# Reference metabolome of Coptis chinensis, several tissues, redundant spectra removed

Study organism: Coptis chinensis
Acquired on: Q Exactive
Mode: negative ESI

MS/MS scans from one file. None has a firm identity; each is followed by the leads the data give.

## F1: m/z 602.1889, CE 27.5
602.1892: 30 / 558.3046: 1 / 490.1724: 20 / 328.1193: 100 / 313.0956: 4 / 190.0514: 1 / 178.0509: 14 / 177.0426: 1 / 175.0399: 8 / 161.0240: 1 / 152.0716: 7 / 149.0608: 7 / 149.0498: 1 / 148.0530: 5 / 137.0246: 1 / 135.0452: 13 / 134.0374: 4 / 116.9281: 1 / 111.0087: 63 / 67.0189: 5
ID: Candidate ion formulas, none certain: C29H32NO13- 0.61. The first would be C29H33NO13 as [M-H]-. Under C29H32NO13-: fragments: 490.1724 C24H28NO10-, 328.1193 C18H18NO5-, 178.0509 C9H8NO3-, 175.0399 C10H7O3-, 152.0716 C8H10NO2-, 149.0608 C9H9O2-, 135.0452 C8H7O2-, 111.0087 C5H3O3-, 67.0189 C4H3O-. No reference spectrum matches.

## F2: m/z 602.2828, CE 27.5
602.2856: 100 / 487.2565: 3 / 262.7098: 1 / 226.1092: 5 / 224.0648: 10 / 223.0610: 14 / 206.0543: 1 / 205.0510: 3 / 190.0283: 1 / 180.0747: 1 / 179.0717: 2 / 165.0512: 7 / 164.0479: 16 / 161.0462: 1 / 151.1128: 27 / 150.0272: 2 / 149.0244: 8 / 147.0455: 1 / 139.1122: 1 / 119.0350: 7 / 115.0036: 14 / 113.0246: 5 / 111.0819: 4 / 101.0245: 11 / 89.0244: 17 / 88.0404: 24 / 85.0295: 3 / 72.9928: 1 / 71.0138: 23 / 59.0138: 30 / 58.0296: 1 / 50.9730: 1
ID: Fragments with one fitting formula: 151.1128 C10H15O-, 115.0036 C4H3O4-, 113.0246 C5H5O3-, 111.0819 C7H11O-, 101.0245 C4H5O3-, 89.0244 C3H5O3-, 88.0404 C3H6NO2-, 85.0295 C4H5O2-, 71.0138 C3H3O2-, 59.0138 C2H3O2-. Commonly read as 113.0246 (hexuronic acid or hexose fragment), 89.0244 (lactate), though other structures fit. No formula scored well. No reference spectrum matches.

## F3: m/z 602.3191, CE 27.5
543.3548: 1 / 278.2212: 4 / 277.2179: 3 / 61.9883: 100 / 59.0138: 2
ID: No formula scored well. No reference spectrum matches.

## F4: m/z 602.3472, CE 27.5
528.3106: 100 <C27H47NO7P- loss of C3H6O2> / 417.8543: 2 / 395.6941: 1 / 303.2332: 57 <C20H31O2-> / 287.9477: 1 / 286.2915: 1 / 259.2440: 5 <C19H31-> / 242.0817: 2 / 224.0682: 1 / 193.8497: 1 / 152.9959: 2 / 78.9591: 8 <O3P-> / 61.9883: 4 / 59.0139: 17 <C2H3O2->
ID: Probably LPC 20:4, C28H50NO7P, as [M+CH3COO]-.

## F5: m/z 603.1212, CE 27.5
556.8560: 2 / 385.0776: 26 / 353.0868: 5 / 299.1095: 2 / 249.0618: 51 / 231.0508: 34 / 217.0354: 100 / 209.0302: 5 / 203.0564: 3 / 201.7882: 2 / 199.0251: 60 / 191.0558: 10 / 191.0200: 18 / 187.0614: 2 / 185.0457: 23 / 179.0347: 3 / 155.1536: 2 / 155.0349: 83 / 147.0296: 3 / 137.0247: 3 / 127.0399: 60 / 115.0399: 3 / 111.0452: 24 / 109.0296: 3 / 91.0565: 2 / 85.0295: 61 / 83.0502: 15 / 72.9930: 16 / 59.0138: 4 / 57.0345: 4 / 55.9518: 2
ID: Candidate ion formulas, none certain: C24H27O18- 0.88. The first would be C24H28O18 as [M-H]-. Under C24H27O18-: fragment formulas: 385.0776 C16H17O11-, 353.0868 C16H17O9-, 249.0618 C9H13O8-, 231.0508 C9H11O7-, 217.0354 C8H9O7-, 209.0302 C6H9O8-, 199.0251 C8H7O6-, 191.0558 C7H11O6-, 191.0200 C6H7O7-, 185.0457 C8H9O5-, 155.0349 C7H7O4-, 127.0399 C6H7O3-, 111.0452 C6H7O2-, 85.0295 C4H5O2-, 83.0502 C5H7O-, 72.9930 C2HO3-, 59.0138 C2H3O2-, 57.0345 C3H5O-. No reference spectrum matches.

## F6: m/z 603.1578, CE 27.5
390.3454: 2 / 353.0887: 4 <C16H17O9-> / 249.0618: 100 <C9H13O8-> / 231.0512: 67 <C9H11O7-> / 217.0353: 18 <C8H9O7-> / 203.0570: 21 <C8H11O6-> / 199.0248: 27 <C8H7O6-> / 191.0551: 14 / 187.0610: 4 / 185.0456: 63 <C8H9O5-> / 179.0354: 10 <C9H7O4-> / 161.0245: 11 <C9H5O3-> / 155.0349: 40 <C7H7O4-> / 143.0994: 2 / 141.0559: 3 / 135.0453: 10 <C8H7O2-> / 129.0551: 2 / 127.0398: 22 <C6H7O3-> / 111.0451: 13 <C6H7O2-> / 109.0292: 9 <C6H5O2-> / 104.0145: 2 / 97.0294: 11 <C5H5O2-> / 89.1135: 2 / 83.0501: 3 / 83.0137: 2 / 73.0295: 2 / 72.9931: 13 <C2HO3->
ID: Best ion formula, uncertain: C25H31O17-.

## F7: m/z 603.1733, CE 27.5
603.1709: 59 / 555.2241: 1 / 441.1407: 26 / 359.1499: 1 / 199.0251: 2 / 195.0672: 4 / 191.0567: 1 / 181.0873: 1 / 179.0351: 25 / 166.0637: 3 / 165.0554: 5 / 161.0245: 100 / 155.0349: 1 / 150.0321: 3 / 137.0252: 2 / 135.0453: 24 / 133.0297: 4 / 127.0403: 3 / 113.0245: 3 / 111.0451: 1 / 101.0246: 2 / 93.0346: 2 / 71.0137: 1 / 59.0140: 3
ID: Candidate ion formulas, none certain: C29H31O14- 0.66. The first would be C29H32O14 as [M-H]-. Under C29H31O14-: fragment formulas: 441.1407 C20H25O11-, 179.0351 C9H7O4-, 165.0554 C9H9O3-, 161.0245 C9H5O3-, 135.0453 C8H7O2-, 133.0297 C8H5O2-. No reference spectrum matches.

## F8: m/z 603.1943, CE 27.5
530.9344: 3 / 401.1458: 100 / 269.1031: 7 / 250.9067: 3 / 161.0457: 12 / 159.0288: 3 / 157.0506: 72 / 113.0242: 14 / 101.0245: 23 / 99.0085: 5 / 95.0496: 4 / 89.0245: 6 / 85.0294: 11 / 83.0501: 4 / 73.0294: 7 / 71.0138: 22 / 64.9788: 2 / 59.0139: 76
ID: Candidate ion formulas, none certain: C26H35O16- 0.77. The first would be C26H36O16 as [M-H]-. Under C26H35O16-: main product ions: 401.1458 C18H25O10-, 269.1031 C13H17O6-, 161.0457 C6H9O5-, 157.0506 C7H9O4-, 113.0242 C5H5O3-, 101.0245 C4H5O3-, 99.0085 C4H3O3-, 89.0245 C3H5O3-, 85.0294 C4H5O2-, 83.0501 C5H7O-, 73.0294 C3H5O2-, 71.0138 C3H3O2-, 59.0139 C2H3O2-. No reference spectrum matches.

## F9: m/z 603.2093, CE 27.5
603.2048: 22 <C30H35O13- (precursor)> / 571.1817: 3 / 559.2183: 97 <C29H35O11- loss of CO2> / 468.0856: 1 / 383.1151: 2 / 367.1027: 7 <C17H19O9-> / 243.1236: 2 / 223.0614: 6 <C11H11O5-> / 208.0379: 1 / 205.0507: 100 <C11H9O4-> / 197.0825: 9 <C10H13O4-> / 191.1080: 32 <C12H15O2-> / 191.0348: 12 <C10H7O4-> / 190.1004: 19 <C12H14O2-•> / 190.0273: 94 <C10H6O4-•> / 182.0585: 16 <C9H10O4-•> / 181.0506: 2 / 179.0711: 2 / 176.0116: 5 / 175.0032: 5 / 172.1992: 1 / 164.0480: 20 <C9H8O3-•> / 163.0405: 1 / 152.0109: 2 / 149.0243: 8 <C8H5O3-> / 148.0525: 1 / 145.1374: 1 / 135.0454: 10 <C8H7O2-> / 113.0247: 2 / 101.0247: 1 / 85.0296: 2 / 73.0299: 1 / 71.0138: 5 <C3H3O2-> / 59.0138: 3
ID: Best ion formula, uncertain: C30H35O13-.

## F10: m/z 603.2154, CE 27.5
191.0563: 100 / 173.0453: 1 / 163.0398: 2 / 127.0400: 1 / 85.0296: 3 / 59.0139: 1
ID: Candidate ion formulas, none certain: C23H39O18- 0.52; C34H36O8P- 0.27; C24H35N4O14- 0.18. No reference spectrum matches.

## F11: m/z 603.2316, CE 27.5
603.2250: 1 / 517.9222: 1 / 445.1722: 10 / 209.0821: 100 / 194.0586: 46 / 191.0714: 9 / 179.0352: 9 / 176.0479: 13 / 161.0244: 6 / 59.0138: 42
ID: Fragments with one fitting formula: 59.0138 C2H3O2-. Candidate ion formulas, none certain: C27H39O15- 0.33. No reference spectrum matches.

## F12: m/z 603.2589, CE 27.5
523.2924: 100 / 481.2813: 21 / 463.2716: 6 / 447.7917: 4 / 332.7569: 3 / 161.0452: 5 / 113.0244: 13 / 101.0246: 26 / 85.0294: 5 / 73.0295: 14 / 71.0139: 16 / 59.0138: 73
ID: Precursor loses HPO3 to 523.2924. Fragments with one fitting formula: 113.0244 C5H5O3-, 101.0246 C4H5O3-, 85.0294 C4H5O2-, 73.0295 C3H5O2-, 71.0139 C3H3O2-, 59.0138 C2H3O2-. Candidate ion formulas, none certain: C28H44O12P- 0.43. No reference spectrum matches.

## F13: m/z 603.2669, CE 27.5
543.2452: 100 <C26H39O12- loss of C2H4O2> / 505.2658: 1 / 411.2026: 18 <C21H31O8- loss of C7H12O6> / 357.9149: 1 / 306.7603: 1 / 211.0987: 1 / 191.0566: 2 / 161.0451: 8 <C6H9O5-> / 159.0303: 2 / 149.0461: 6 <C5H9O5-> / 143.0347: 1 / 131.0347: 4 / 125.0246: 2 / 119.0350: 4 <C4H7O4-> / 115.0403: 1 / 113.0244: 21 <C5H5O3-> / 111.0087: 2 / 101.0244: 31 <C4H5O3-> / 99.0088: 5 <C4H3O3-> / 97.0294: 1 / 95.0138: 1 / 89.0244: 24 <C3H5O3-> / 88.9882: 8 <C2HO4-> / 87.0086: 1 / 85.0295: 17 <C4H5O2-> / 83.0138: 5 <C4H3O2-> / 75.0084: 1 / 73.0293: 12 <C3H5O2-> / 71.0138: 38 <C3H3O2-> / 69.0343: 1 / 59.0138: 29 <C2H3O2-> / 57.0345: 1
ID: Best ion formula, uncertain: C28H43O14-.

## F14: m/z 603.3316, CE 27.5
603.3320: 72 <C30H52O10P- (precursor)> / 279.2331: 46 <C18H31O2-> / 187.0976: 18 <C9H15O4-> / 152.9959: 29 <C3H6O5P-> / 125.0970: 12 <C8H13O-> / 96.9697: 2 / 78.9591: 100 <O3P->
ID: Best ion formula, uncertain: C30H52O10P-.

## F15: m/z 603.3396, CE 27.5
603.3397: 27 <C30H51O12- (precursor)> / 555.1440: 1 / 487.8782: 1 / 356.1858: 1 / 341.1096: 39 <C12H21O11-> / 323.0981: 18 <C12H19O10-> / 321.2445: 5 <C20H33O3-> / 315.9929: 1 / 293.2501: 4 / 286.0527: 1 / 279.2331: 100 <C18H31O2-> / 186.8484: 1 / 179.0557: 8 <C6H11O6-> / 161.0453: 2 / 143.0346: 2 / 137.8358: 1 / 119.0350: 12 <C4H7O4-> / 113.0244: 13 <C5H5O3-> / 101.0242: 16 <C4H5O3-> / 89.0244: 34 <C3H5O3-> / 87.0087: 7 <C3H3O3-> / 85.0295: 4 <C4H5O2-> / 83.0139: 2 / 73.0297: 1 / 71.0138: 28 <C3H3O2-> / 61.9883: 5 / 59.0138: 34 <C2H3O2->
ID: [M-H]- of C30H52O12; a weak lead is CCCCCC=CCC=CCCCCCCCC(=O)OCC1OC(OC2OC(CO)C(O)C(O)C2O)C(O)C(O)C1O or something close to it.
Chance of each structure for C30H52O12 [M-H]-: CCCCCC=CCC=CCCCCCCCC(=O)OCC1OC(OC2(CO)OC(CO)C(O)C2O)C(O)C(O)C1O: 16% | CCCCCC=CCC=CCCCCCCCC(=O)OCC1(OC2OC(CO)C(O)C(O)C2O)OC(CO)C(O)C1O: 11% | CCCCCC=CCC=CCCCCCCCC(=O)OCC1OC(OC2OC(CO)C(O)C(O)C2O)C(O)C(O)C1O: 10% | CCCCCC=CCC=CCCCCCCCC(=O)OC1(C2(CO)OC(CO)C(O)C2O)OC(CO)C(O)C(O)C1O: 5% | CCCCCCCCCCCCCC=CC=CC(=O)OC1C(OC2OC(CO)C(O)C(O)C2O)OC(CO)C(O)C1O: 4% | not listed: 54%
